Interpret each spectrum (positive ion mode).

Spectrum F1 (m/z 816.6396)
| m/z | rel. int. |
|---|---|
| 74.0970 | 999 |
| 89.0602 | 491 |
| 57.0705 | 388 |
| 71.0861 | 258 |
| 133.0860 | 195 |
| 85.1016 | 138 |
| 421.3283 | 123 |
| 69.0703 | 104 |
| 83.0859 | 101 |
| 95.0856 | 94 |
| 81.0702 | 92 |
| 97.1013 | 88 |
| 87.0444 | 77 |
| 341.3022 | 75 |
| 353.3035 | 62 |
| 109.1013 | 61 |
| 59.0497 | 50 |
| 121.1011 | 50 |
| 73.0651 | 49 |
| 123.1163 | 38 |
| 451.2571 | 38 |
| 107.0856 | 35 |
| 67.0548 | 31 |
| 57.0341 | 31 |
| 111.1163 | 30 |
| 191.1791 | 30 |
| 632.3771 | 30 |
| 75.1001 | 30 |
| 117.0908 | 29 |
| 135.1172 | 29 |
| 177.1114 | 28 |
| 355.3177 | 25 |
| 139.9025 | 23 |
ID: Tentative composition C42H90NO13+. The call may need more than this one scan. Retention time: 657 s.
Assigned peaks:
- 133.0860 = C6H13O3+
- 121.1011 = C9H13+
- 109.1013 = C8H13+
- 97.1013 = C7H13+
- 95.0856 = C7H11+
- 89.0602 = C4H9O2+
- 87.0444 = C4H7O2+
- 85.1016 = C6H13+
- 83.0859 = C6H11+
- 81.0702 = C6H9+
- 73.0651 = C4H9O+
- 71.0861 = C5H11+
- 69.0703 = C5H9+
- 59.0497 = C3H7O+
- 57.0705 = C4H9+

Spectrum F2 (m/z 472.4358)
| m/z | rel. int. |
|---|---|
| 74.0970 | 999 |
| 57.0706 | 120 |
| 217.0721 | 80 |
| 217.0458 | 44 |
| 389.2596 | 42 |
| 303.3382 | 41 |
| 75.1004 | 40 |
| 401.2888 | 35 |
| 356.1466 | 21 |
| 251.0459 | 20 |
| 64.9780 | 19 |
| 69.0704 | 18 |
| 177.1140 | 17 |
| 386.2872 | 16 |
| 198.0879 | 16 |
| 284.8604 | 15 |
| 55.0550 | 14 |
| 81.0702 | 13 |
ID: Low-mass fragments fit 74.0970 C4H12N+. Ranked ion formulas (unconfirmed): C28H58NO4+ (score 0.48, explains 32%). Retention time: 656 s.

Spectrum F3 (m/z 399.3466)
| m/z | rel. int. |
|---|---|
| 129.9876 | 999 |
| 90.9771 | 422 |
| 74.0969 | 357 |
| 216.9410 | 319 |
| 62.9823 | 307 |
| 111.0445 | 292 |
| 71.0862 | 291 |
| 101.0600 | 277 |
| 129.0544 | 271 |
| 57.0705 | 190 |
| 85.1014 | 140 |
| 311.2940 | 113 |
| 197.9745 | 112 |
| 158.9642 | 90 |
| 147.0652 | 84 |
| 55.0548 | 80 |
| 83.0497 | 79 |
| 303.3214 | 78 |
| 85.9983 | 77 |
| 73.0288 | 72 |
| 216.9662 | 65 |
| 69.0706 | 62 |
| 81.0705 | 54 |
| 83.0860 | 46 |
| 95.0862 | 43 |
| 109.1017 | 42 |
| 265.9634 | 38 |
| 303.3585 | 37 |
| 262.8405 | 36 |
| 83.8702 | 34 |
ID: Tentative composition C24H47O4+. Much of the strong signal is not assigned to this ion. Retention time: 660 s.

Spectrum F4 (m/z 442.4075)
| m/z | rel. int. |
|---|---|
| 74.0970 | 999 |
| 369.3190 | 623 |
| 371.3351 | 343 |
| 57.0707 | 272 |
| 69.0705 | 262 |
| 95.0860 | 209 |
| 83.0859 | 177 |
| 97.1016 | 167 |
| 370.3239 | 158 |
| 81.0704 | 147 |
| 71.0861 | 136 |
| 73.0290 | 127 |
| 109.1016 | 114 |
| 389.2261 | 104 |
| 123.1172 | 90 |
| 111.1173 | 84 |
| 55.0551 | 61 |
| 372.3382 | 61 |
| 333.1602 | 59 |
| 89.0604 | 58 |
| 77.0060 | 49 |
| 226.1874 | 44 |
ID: Low-mass fragments fit 123.1172 C9H15+, 111.1173 C8H15+, 109.1016 C8H13+, 97.1016 C7H13+, 95.0860 C7H11+, 89.0604 C4H9O2+, 83.0859 C6H11+, 81.0704 C6H9+, 74.0970 C4H12N+, 73.0290 C3H5O2+, 71.0861 C5H11+, 69.0705 C5H9+. Ranked ion formulas (unconfirmed): C27H56NOS+ (score 0.16, explains 69%). Retention time: 657 s.

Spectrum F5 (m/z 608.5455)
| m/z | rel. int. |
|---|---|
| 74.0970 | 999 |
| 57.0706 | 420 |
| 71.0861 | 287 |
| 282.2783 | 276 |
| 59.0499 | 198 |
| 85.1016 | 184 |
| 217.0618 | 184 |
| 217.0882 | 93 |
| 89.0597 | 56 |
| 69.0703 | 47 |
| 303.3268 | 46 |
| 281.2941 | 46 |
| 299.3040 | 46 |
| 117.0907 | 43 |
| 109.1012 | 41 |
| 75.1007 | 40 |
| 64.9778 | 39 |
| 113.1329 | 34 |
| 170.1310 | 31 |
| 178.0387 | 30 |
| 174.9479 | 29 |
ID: Low-mass fragments fit 89.0597 C4H9O2+, 85.1016 C6H13+, 74.0970 C4H12N+, 71.0861 C5H11+. Retention time: 663 s.

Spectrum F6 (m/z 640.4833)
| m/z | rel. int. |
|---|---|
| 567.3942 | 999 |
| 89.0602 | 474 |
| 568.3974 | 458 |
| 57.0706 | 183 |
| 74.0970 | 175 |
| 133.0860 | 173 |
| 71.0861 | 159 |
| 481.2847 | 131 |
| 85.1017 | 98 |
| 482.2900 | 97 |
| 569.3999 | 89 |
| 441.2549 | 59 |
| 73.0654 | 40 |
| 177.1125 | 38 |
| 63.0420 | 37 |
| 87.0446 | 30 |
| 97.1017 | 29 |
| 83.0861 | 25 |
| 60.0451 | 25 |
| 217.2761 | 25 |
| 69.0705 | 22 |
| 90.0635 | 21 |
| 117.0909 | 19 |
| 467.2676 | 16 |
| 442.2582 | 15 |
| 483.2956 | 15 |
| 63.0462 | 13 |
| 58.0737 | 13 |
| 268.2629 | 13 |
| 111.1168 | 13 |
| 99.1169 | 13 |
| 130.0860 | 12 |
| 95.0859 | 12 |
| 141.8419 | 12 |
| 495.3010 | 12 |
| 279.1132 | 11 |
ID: Low-mass fragments fit 133.0860 C6H13O3+, 89.0602 C4H9O2+, 85.1017 C6H13+, 74.0970 C4H12N+, 71.0861 C5H11+. Possible markers: 133.0860 (polyethylene glycol unit), 89.0602 (polyethylene glycol unit). Retention time: 659 s.

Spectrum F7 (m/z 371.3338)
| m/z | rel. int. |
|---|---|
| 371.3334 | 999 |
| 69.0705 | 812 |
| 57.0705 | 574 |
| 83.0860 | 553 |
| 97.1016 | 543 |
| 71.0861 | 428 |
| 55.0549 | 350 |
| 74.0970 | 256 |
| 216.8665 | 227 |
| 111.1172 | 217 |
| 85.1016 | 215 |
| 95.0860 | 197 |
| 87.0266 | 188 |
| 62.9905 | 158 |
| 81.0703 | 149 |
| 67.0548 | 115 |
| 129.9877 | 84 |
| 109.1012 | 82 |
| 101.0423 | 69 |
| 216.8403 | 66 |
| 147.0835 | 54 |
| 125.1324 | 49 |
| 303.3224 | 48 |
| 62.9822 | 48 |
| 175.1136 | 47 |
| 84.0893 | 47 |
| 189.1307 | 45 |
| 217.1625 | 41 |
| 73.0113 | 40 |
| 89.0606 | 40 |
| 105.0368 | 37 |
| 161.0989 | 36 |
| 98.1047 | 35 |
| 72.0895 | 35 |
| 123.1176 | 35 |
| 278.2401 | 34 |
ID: Low-mass fragments fit 125.1324 C9H17+, 111.1172 C8H15+, 109.1012 C8H13+, 97.1016 C7H13+, 95.0860 C7H11+, 85.1016 C6H13+, 83.0860 C6H11+, 81.0703 C6H9+, 74.0970 C4H12N+, 71.0861 C5H11+, 69.0705 C5H9+, 67.0548 C5H7+. Retention time: 666 s.

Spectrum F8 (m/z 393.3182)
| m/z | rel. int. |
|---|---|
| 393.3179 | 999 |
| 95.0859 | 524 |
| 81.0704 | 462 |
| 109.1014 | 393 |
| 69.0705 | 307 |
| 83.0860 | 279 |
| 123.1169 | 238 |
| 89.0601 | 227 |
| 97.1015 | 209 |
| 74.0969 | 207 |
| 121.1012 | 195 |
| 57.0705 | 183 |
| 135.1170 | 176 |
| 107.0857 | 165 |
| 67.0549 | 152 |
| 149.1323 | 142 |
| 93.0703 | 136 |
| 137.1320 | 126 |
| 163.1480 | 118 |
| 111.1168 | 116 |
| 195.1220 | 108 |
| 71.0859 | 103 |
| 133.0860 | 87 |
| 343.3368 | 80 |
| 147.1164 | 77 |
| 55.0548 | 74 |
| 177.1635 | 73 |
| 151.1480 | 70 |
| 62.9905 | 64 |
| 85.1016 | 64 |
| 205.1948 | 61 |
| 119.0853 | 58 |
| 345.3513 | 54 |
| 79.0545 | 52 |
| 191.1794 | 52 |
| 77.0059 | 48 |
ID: Low-mass fragments fit 135.1170 C10H15+, 133.0860 C6H13O3+, 123.1169 C9H15+, 121.1012 C9H13+, 111.1168 C8H15+, 109.1014 C8H13+, 107.0857 C8H11+, 97.1015 C7H13+, 95.0859 C7H11+, 93.0703 C7H9+, 89.0601 C4H9O2+, 85.1016 C6H13+, 83.0860 C6H11+, 81.0704 C6H9+, 79.0545 C6H7+, 74.0969 C4H12N+, 71.0859 C5H11+, 69.0705 C5H9+, 67.0549 C5H7+, 55.0548 C4H7+. Possible markers: 133.0860 (polyethylene glycol unit), 89.0601 (polyethylene glycol unit). Retention time: 665 s.

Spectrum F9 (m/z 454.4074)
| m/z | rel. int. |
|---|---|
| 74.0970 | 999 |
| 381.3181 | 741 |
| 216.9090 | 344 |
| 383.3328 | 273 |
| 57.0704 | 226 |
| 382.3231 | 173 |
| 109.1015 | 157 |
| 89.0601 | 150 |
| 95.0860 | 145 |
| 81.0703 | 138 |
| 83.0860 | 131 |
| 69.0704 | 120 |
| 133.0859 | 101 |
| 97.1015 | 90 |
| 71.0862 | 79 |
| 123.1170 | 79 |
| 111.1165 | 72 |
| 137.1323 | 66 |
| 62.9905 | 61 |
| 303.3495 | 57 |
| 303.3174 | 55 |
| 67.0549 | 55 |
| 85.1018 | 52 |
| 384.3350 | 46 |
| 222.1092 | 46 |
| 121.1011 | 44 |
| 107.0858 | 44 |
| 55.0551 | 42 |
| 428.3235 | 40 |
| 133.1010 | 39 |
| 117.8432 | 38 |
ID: Low-mass fragments fit 133.0859 C6H13O3+, 123.1170 C9H15+, 109.1015 C8H13+, 97.1015 C7H13+, 95.0860 C7H11+, 89.0601 C4H9O2+, 85.1018 C6H13+, 83.0860 C6H11+, 81.0703 C6H9+, 74.0970 C4H12N+, 71.0862 C5H11+, 69.0704 C5H9+, 67.0549 C5H7+, 57.0704 C4H9+. Possible markers: 89.0601 (polyethylene glycol unit). Retention time: 656 s.

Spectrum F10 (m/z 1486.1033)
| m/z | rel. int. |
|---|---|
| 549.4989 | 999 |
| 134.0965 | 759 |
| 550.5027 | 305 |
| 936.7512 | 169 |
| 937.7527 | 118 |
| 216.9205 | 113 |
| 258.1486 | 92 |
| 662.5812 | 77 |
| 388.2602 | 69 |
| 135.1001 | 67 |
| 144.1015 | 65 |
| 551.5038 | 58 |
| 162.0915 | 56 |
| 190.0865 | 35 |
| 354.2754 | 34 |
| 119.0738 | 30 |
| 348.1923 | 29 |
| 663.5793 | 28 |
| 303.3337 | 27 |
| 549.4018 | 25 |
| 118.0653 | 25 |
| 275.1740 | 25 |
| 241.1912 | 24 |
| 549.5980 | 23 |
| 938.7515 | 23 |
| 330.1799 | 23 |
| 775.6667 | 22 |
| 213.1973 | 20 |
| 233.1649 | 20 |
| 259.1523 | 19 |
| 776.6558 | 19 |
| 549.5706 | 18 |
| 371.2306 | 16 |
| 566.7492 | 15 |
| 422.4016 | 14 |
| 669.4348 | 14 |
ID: Low-mass fragments fit 162.0915 C10H12NO+, 134.0965 C9H12N+. Retention time: 668 s.

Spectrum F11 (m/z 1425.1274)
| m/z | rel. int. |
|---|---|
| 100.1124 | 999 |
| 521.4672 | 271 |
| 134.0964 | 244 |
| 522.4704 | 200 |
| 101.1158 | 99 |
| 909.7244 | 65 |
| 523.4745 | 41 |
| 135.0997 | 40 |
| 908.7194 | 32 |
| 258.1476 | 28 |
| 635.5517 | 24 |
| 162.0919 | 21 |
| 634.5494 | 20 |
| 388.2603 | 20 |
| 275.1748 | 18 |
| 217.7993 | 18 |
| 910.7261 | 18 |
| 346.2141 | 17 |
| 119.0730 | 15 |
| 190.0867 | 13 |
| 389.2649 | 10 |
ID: Low-mass fragments fit 134.0964 C9H12N+, 100.1124 C6H14N+. Retention time: 661 s.

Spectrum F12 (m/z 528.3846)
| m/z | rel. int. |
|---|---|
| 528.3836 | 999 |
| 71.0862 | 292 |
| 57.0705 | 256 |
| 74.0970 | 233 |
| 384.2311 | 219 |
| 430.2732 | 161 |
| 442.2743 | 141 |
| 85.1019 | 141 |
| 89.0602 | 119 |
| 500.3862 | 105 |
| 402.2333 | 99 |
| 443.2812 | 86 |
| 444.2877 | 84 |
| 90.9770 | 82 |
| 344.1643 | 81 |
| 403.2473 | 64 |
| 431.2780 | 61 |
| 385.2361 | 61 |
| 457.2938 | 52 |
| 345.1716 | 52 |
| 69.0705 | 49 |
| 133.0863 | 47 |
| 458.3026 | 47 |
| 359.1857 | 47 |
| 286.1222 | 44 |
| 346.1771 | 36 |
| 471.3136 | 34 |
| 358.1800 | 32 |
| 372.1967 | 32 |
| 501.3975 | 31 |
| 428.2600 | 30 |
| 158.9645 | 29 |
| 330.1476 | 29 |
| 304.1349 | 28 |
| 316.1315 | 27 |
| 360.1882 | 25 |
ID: Low-mass fragments fit 133.0863 C6H13O3+, 89.0602 C4H9O2+, 85.1019 C6H13+, 74.0970 C4H12N+, 71.0862 C5H11+, 69.0705 C5H9+, 57.0705 C4H9+. Possible markers: 133.0863 (polyethylene glycol unit), 89.0602 (polyethylene glycol unit). Retention time: 666 s.

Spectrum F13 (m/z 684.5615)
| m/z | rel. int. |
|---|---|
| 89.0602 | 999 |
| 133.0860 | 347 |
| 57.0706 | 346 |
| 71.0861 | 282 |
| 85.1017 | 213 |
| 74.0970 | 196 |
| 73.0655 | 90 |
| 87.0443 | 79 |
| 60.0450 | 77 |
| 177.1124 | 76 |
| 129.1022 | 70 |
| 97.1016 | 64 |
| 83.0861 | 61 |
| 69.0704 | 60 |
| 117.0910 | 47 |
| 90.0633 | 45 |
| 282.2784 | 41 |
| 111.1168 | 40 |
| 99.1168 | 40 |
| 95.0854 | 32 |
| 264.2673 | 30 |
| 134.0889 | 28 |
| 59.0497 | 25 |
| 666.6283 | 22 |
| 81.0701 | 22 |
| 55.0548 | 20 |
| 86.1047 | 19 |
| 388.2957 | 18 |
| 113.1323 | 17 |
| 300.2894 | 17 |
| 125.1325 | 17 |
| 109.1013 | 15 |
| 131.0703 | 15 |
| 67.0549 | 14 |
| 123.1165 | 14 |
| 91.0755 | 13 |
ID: [M+NH4]+ of C36H74O10; a weak lead is CCCCCCCCCCCCCCCCCCOCCOCCOCCOCCOCCOCCOCCOCCOCCO or something close to it. Likely class: Organooxygen compounds. Retention time: 659 s.
Structure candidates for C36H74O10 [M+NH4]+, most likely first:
- CCCCCCCCCCCCCCCCCCOCCOCCOCCOCCOCCOCCOCCOCCOCCO, p=53%
- something else, p=47%
Assigned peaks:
- 117.0910 = C6H13O2+
- 111.1168 = C8H15+
- 99.1168 = C7H15+
- 97.1016 = C7H13+
- 87.0443 = C4H7O2+
- 85.1017 = C6H13+
- 83.0861 = C6H11+
- 73.0655 = C4H9O+
- 71.0861 = C5H11+
- 69.0704 = C5H9+
- 57.0706 = C4H9+

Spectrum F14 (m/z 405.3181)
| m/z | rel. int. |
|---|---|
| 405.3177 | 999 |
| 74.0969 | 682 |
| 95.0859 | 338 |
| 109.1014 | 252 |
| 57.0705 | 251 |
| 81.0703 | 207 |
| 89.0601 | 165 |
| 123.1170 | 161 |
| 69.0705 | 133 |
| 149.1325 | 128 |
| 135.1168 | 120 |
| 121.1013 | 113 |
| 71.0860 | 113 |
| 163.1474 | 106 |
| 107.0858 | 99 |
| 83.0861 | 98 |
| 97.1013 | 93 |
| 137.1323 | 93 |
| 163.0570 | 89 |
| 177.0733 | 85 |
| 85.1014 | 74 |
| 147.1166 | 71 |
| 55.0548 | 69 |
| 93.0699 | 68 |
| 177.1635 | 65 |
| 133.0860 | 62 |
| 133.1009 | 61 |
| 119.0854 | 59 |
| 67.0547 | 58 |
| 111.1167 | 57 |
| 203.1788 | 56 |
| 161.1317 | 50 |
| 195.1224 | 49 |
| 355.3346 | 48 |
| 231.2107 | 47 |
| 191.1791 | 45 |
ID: Low-mass fragments fit 149.1325 C11H17+, 135.1168 C10H15+, 133.0860 C6H13O3+, 123.1170 C9H15+, 121.1013 C9H13+, 119.0854 C9H11+, 111.1167 C8H15+, 109.1014 C8H13+, 107.0858 C8H11+, 97.1013 C7H13+, 95.0859 C7H11+, 93.0699 C7H9+, 89.0601 C4H9O2+, 85.1014 C6H13+, 83.0861 C6H11+, 81.0703 C6H9+, 74.0969 C4H12N+, 71.0860 C5H11+, 69.0705 C5H9+, 67.0547 C5H7+, 57.0705 C4H9+, 55.0548 C4H7+. Possible markers: 89.0601 (polyethylene glycol unit). Retention time: 662 s.

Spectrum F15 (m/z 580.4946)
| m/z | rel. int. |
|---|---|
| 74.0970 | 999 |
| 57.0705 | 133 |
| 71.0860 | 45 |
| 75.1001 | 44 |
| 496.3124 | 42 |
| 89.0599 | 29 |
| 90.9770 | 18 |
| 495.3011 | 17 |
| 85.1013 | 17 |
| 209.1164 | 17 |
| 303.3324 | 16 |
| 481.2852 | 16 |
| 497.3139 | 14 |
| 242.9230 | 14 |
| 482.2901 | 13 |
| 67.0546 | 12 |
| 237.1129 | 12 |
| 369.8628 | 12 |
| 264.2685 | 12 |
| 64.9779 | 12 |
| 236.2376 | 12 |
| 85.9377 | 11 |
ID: Low-mass fragments fit 74.0970 C4H12N+, 57.0705 C4H9+. Ranked ion formulas (unconfirmed): C35H66NO5+ (score 0.38, explains 55%). Retention time: 670 s.

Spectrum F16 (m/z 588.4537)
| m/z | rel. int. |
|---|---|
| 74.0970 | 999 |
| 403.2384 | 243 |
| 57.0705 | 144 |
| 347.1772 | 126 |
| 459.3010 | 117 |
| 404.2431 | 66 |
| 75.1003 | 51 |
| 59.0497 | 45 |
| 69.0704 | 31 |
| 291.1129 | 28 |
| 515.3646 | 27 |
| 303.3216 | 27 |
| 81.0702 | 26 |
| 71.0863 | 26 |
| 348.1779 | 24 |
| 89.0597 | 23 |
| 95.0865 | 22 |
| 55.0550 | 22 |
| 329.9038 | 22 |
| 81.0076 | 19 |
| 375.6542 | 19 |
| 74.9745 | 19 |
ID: Low-mass fragments fit 74.0970 C4H12N+, 57.0705 C4H9+. Retention time: 667 s.

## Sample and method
Source given for the study: environmental samples
Instrument: Q Exactive HF
Preparation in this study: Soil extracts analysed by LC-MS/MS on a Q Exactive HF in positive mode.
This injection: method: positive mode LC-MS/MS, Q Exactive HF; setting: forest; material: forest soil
Dataset: Tuebingen Forest Soil Meta-Metabolome
